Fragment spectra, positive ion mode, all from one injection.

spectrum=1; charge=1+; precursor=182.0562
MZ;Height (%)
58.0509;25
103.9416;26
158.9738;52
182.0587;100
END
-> The ion is C7H8N3O3+. A better scan would help confirm this. RT = 0.6 min

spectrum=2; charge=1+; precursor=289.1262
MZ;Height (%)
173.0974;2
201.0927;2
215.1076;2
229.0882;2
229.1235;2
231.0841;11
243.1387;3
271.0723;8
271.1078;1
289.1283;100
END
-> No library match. No formula scored well. RT = 0.9 min

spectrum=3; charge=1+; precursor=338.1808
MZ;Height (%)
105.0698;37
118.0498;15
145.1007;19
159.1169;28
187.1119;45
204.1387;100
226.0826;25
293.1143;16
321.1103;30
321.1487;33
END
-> C14H28NO8+; most likely C14H27NO8 as [M+H]+. No structure assigned. A better scan would help confirm this. Estimated probability 0.73. RT = 1.1 min.
Peak formulas, by exact mass: 204.1387 C13H18NO+ | 187.1119 C13H15O+ | 159.1169 C12H15+ | 145.1007 C11H13+ | 118.0498 C4H8NO3+ | 105.0698 C8H9+

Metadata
Source given for the study: environmental samples
Mass spectrometer: Q Exactive
Preparation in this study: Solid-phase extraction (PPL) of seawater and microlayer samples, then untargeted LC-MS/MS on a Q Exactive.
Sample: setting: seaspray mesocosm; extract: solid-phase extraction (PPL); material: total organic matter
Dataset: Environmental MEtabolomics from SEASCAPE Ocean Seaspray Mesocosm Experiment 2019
